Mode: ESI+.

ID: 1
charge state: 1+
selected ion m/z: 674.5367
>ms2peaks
79.054 : 25 = C6H7+
81.034 : 51 = C5H5O+
81.070 : 39 = C6H9+
83.049 : 14 = C5H7O+
87.044 : 21 = C4H7O2+
91.054 : 17 = C7H7+
93.070 : 22 = C7H9+
95.049 : 100 = C6H7O+
95.086 : 39 = C7H11+
105.070 : 14 = C8H9+
107.049 : 21 = C7H7O+
109.101 : 14 = C8H13+
113.060 : 77 = C6H9O2+
121.101 : 26
133.101 : 14 = C10H13+
135.117 : 19
145.101 : 13 = C11H13+
301.253 : 85 = C21H33O+
$$$$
Tentative composition C41H72NO6+. The call may need more than this one scan. Estimated probability 0.67. Elutes at 936 s.

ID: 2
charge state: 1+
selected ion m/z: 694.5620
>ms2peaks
79.054 : 20 = C6H7+
81.034 : 52 = C5H5O+
81.070 : 43 = C6H9+
83.049 : 15 = C5H7O+
87.044 : 21 = C4H7O2+
91.054 : 17 = C7H7+
93.070 : 21 = C7H9+
95.049 : 81 = C6H7O+
95.086 : 33 = C7H11+
107.049 : 16 = C7H7O+
107.086 : 14 = C8H11+
109.101 : 18 = C8H13+
113.060 : 73 = C6H9O2+
121.101 : 23
135.117 : 18
219.211 : 16 = C16H27+
301.253 : 100 = C21H33O+
319.263 : 16 = C21H35O2+
$$$$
Tentative composition C41H76NO7+. Another ion of the same compound would help confirm this. Estimated probability 0.63. Elutes at 916 s.

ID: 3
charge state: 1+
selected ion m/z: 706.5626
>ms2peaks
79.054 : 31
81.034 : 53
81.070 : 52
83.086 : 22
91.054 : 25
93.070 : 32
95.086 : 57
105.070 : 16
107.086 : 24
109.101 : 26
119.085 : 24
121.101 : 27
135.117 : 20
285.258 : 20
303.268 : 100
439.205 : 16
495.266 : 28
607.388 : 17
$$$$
Candidate ion formulas, none certain: C42H76NO7+ 0.75. Top candidate: [M+H]+ of C42H75NO7. Assuming C42H76NO7+: main product ions: 303.268 C21H35O+, 285.258 C21H33+, 119.085 C9H11+, 109.101 C8H13+, 107.086 C8H11+, 105.070 C8H9+, 95.086 C7H11+, 93.070 C7H9+, 91.054 C7H7+, 83.086 C6H11+, 81.070 C6H9+, 81.034 C5H5O+, 79.054 C6H7+. Elutes at 913 s.

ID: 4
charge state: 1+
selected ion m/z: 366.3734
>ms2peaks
71.086 : 30 = C5H11+
81.070 : 35 = C6H9+
83.086 : 73 = C6H11+
85.101 : 17 = C6H13+
93.070 : 20 = C7H9+
95.086 : 49 = C7H11+
97.101 : 57 = C7H13+
100.076 : 19 = C5H10NO+
107.086 : 16 = C8H11+
109.101 : 27 = C8H13+
111.117 : 21 = C8H15+
114.091 : 20 = C6H12NO+
121.101 : 26
135.117 : 25
149.133 : 22 = C11H17+
331.337 : 36 = C24H43+ (H2O + NH3 lost)
349.347 : 49 = C24H45O+ (NH3 lost)
366.373 : 100 = C24H48NO+ precursor
$$$$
C24H48NO+; most likely C24H47NO as [M+H]+. No structure assigned. Likely class: Fatty Acyls. Estimated probability 0.93. Elutes at 917 s.

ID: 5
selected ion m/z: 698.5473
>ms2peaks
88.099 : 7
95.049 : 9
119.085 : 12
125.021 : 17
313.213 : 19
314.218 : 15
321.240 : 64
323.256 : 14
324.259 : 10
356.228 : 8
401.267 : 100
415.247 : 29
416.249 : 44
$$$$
By mass alone: 119.085 C9H11+, 95.049 C6H7O+. Elutes at 916 s.

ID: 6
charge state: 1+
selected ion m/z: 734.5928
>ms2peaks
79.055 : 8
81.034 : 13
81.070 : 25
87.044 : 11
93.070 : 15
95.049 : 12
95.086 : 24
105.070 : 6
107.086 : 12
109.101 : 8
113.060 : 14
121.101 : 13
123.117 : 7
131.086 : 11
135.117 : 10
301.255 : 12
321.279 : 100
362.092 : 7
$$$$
Candidate ion formulas, none certain: C44H80NO7+ 0.82. Top candidate: [M+H]+ of C44H79NO7. Assuming C44H80NO7+: fragments: 321.279 C21H37O2+, 131.086 C10H11+, 123.117 C9H15+, 113.060 C6H9O2+, 109.101 C8H13+, 107.086 C8H11+, 105.070 C8H9+, 95.086 C7H11+, 95.049 C6H7O+, 93.070 C7H9+, 87.044 C4H7O2+, 81.070 C6H9+, 81.034 C5H5O+, 79.055 C6H7+. Elutes at 929 s.

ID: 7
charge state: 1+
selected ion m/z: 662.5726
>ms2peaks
79.054 : 28 = C6H7+
81.034 : 100 = C5H5O+
81.070 : 56 = C6H9+
83.086 : 32 = C6H11+
91.054 : 34 = C7H7+
93.070 : 32 = C7H9+
95.086 : 56 = C7H11+
97.101 : 22 = C7H13+
105.070 : 28 = C8H9+
107.086 : 23 = C8H11+
109.101 : 28 = C8H13+
119.085 : 29 = C9H11+
121.101 : 51
131.085 : 22 = C10H11+
133.101 : 21 = C10H13+
135.117 : 19
285.258 : 35 = C21H33+
303.268 : 89 = C21H35O+
$$$$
Tentative composition C41H76NO5+. Elutes at 940 s.

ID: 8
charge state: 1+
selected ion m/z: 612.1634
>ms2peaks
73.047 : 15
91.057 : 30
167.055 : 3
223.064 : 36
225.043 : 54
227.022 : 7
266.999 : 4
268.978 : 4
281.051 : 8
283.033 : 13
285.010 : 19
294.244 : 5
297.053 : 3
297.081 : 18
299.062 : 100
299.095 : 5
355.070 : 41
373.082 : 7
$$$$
Likely siloxane background ion. Estimated probability 0.95. Elutes at 906 s.

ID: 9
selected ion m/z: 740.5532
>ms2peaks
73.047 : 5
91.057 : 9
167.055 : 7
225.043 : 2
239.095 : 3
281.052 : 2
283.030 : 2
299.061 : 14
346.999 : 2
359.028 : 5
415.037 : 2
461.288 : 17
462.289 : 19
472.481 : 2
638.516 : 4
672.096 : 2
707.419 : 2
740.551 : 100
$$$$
Unknown. Elutes at 926 s.

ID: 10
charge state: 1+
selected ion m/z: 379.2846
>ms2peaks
79.054 : 31 = C6H7+
81.034 : 45 = C5H5O+
81.070 : 52 = C6H9+
87.044 : 20 = C4H7O2+
91.054 : 19 = C7H7+
93.070 : 39 = C7H9+
95.049 : 100 = C6H7O+
95.086 : 44 = C7H11+
105.070 : 17 = C8H9+
107.049 : 16 = C7H7O+
107.086 : 19 = C8H11+
109.101 : 16 = C8H13+
113.060 : 76 = C6H9O2+
121.101 : 44
133.101 : 15 = C10H13+
135.117 : 42
219.211 : 39 = C16H27+ (C7H12O4 lost)
301.252 : 17 = C21H33O+ (C2H6O3 lost)
$$$$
[M+H]+ of C23H38O4; a weak lead is Persenone A, CCCCCC=CCC=CCCCCCC=CC(=O)CC(O)COC(C)=O or something close to it. Estimated probability 0.51. Elutes at 909 s.
Chance of each structure for C23H38O4 [M+H]+: Persenone A, CCCCCC=CCC=CCCCCCC=CC(=O)CC(O)COC(C)=O (0.31) | not listed (0.69)

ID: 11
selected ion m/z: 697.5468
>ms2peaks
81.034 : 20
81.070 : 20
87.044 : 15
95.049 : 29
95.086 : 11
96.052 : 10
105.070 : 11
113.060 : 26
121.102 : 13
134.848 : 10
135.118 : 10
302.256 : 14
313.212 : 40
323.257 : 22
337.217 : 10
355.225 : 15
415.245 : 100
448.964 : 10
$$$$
By mass alone: 113.060 C6H9O2+, 105.070 C8H9+, 95.086 C7H11+, 95.049 C6H7O+, 87.044 C4H7O2+, 81.070 C6H9+, 81.034 C5H5O+. Elutes at 917 s.

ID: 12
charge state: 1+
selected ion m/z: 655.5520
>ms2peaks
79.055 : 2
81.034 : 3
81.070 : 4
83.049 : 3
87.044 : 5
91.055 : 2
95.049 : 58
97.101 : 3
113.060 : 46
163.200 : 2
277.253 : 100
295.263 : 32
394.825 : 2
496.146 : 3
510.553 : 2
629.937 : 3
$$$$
Candidate ion formulas, none certain: C39H75O7+ 0.89; C40H71N4O3+ 0.08. Top candidate: [M+H]+ of C39H74O7. Assuming C39H75O7+: main product ions: 295.263 C19H35O2+, 277.253 C19H33O+, 113.060 C6H9O2+, 95.049 C6H7O+, 87.044 C4H7O2+. Elutes at 938 s.

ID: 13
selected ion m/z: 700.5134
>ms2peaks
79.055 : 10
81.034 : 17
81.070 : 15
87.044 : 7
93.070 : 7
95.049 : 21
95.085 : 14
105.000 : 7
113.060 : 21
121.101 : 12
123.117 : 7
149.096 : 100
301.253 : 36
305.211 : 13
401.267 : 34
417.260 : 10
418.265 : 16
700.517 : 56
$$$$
By mass alone: 149.096 C10H13O+, 123.117 C9H15+, 113.060 C6H9O2+, 95.085 C7H11+, 95.049 C6H7O+, 93.070 C7H9+, 87.044 C4H7O2+, 81.070 C6H9+, 81.034 C5H5O+, 79.055 C6H7+. Elutes at 908 s.

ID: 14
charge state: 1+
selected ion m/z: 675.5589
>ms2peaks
81.070 : 18 = C6H9+
93.070 : 10 = C7H9+
95.086 : 20 = C7H11+
105.070 : 9 = C8H9+
107.086 : 15 = C8H11+
109.101 : 14 = C8H13+
121.101 : 15
133.101 : 11 = C10H13+
135.117 : 19
147.117 : 14 = C11H15+
149.133 : 11 = C11H17+
161.133 : 11 = C12H17+
175.148 : 9 = C13H19+
215.179 : 11 = C16H23+
283.263 : 14 = C18H35O2+
321.259 : 10 = C24H33+
339.269 : 21 = C24H35O+
357.279 : 100 = C24H37O2+
$$$$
C42H75O6+; most likely C42H74O6 as [M+H]+. No structure assigned. A better scan would help confirm this. Estimated probability 0.72. Elutes at 914 s.
Chance of each structure for C42H74O6 [M+H]+: CCCCCCC(O)CCCCCCCCCCC(=O)OC1CCC2(C)C(CCC3C2CC(O)C2(C)C(C(C)CCC(=O)O)CCC32)C1 (in silico) (0.06) | CCCCCCC(O)CCCCCCCCCCC(=O)OC1CCC2(C)C(C1)CC(O)C1C2CCC2(C)C(C(C)CCC(=O)O)CCC12 (in silico) (0.04) | not listed (0.90)

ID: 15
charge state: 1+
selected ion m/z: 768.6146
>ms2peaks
81.070 : 10 = C6H9+
93.070 : 7 = C7H9+
95.086 : 12 = C7H11+
107.085 : 10 = C8H11+
109.101 : 11 = C8H13+
121.101 : 15
133.101 : 7 = C10H13+
135.117 : 18
147.116 : 6
149.133 : 11 = C11H17+
161.133 : 6 = C12H17+
163.148 : 11 = C12H19+
177.164 : 6 = C13H21+
195.137 : 7
321.258 : 6 = C24H33+
339.268 : 11 = C24H35O+
357.279 : 100 = C24H37O2+
359.295 : 21 = C24H39O2+
$$$$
[M+NH4]+ of C48H78O6; a weak lead is CC(CCC(=O)O)C1CCC2C3CCC4CC(OC(=O)CCC(C)C5CCC6C7C(O)CC8CC(O)CCC8(C)C7CCC56C)CCC4(C)C3CCC12C or something close to it. Likely class: Steroids and steroid derivatives. Estimated probability 0.52. Elutes at 942 s.
Chance of each structure for C48H78O6 [M+NH4]+: CC(CCC(=O)O)C1CCC2C3CCC4CC(OC(=O)CCC(C)C5CCC6C7C(O)CC8CC(O)CCC8(C)C7CCC56C)CCC4(C)C3CCC12C (0.06) | CC(CCC(=O)O)C1CCC2C3CCC4CC(OC(=O)CCC(C)C5CCC6C7CC(O)C8CC(O)CCC8(C)C7CCC56C)CCC4(C)C3CCC12C (0.05) | CC(CCC(=O)OC1CCC2(C)C(C1)CC(O)C1C2CCC2(C)C(C(C)CCC(=O)O)CCC12)C1CCC2C3C(O)CC4CCCCC4(C)C3CCC12C (0.04) | not listed (0.85)

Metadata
Listed for the study as a whole: Homo sapiens, Solanum lycopersicum
Mass spectrometer: Q Exactive
Sample metadata: group: mixture percent fecal 1_fecal 2_tomato_serum: 50_50_0_0; material: mixture of extracts; method: C18-polar chromatography, positive mode, Q Exactive; extract: 70/30 methanol/water, SPE
Data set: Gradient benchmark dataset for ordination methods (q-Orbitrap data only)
